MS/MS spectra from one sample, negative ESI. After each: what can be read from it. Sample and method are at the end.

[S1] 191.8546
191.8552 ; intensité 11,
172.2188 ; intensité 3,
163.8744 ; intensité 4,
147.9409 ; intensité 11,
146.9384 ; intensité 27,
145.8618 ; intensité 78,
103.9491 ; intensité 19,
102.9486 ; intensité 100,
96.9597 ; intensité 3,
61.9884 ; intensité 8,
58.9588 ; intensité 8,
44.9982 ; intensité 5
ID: Likely inorganic or metal-containing ion. Retention 102 s. Collision energy 30.

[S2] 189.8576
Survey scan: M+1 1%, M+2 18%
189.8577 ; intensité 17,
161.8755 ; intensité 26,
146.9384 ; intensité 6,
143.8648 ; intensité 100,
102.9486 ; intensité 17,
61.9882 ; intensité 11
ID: Likely inorganic or metal-containing ion. This scan alone may not settle the call. Retention 103 s. Collision energy 30.

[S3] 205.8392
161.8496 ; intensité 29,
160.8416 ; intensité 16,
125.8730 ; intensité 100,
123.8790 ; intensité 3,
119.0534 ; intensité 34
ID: Likely inorganic or metal-containing ion. Retention 103 s. Collision energy 30.

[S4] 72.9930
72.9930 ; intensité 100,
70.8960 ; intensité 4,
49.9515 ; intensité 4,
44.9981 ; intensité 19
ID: The ion is C2HO3-. Retention 104 s. Collision energy 30.
Fragment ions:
- 44.9981 = CHO2- (loss of CO)
- 72.9930 = C2HO3- precursor

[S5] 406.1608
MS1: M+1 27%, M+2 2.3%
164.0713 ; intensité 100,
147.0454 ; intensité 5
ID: Tentative composition C19H24N3O7-. This scan alone may not settle the call. Retention 106 s. Collision energy 30.
Fragment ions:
- 147.0454 = C9H7O2-
- 164.0713 = C9H10NO2-

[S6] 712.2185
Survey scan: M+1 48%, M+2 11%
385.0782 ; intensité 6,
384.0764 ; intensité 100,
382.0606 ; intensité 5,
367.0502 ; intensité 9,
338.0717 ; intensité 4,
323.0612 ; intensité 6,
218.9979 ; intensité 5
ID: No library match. Formula candidates: C21H48NO21P2- (score 0.55, explains 100%). Assuming C21H48NO21P2-: assigned ions: 382.0606 C16H18NO6P2-, 323.0612 C11H15O11-, 218.9979 C7H9O4P2-. Retention 106 s. Collision energy 30.

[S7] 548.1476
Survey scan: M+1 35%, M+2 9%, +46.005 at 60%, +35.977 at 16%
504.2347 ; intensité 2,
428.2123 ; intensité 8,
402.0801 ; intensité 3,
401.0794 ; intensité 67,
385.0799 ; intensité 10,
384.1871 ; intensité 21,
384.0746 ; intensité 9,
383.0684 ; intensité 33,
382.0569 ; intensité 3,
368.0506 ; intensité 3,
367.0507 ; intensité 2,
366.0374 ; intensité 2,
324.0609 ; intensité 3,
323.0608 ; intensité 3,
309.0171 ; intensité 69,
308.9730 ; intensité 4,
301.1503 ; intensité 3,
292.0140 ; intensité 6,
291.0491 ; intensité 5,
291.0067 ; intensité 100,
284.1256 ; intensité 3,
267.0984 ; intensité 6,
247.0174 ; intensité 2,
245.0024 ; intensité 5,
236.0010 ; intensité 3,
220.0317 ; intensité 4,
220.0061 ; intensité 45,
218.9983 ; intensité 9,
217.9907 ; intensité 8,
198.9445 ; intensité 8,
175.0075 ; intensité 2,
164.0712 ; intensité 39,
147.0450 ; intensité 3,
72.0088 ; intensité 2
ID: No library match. No confident formula. Retention 106 s. Collision energy 30.

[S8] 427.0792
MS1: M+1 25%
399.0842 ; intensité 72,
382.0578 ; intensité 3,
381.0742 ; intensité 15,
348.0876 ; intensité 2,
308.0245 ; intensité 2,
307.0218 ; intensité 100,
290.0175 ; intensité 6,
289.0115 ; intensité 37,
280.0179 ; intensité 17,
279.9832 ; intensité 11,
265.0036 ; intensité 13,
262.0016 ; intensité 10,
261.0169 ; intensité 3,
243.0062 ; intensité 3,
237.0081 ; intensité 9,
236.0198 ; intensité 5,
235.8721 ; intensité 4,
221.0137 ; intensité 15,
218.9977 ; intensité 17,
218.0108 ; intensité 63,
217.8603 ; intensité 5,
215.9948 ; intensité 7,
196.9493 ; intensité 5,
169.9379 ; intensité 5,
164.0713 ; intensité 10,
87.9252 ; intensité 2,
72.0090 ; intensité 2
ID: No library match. No confident formula. Mass differences fit CO to 399.0842, CH2O2 to 381.0742. Retention 106 s. Collision energy 30.

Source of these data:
Species: Mus musculus
Instrument: Thermo Orbitrap Exploris 120
Run details: treatment: sodium fluoride (gavage); strain: C57BL/6J; time: 8 weeks; dose: 24 mg/kg; material: ileal contents; extract: 80% methanol-water
Dataset: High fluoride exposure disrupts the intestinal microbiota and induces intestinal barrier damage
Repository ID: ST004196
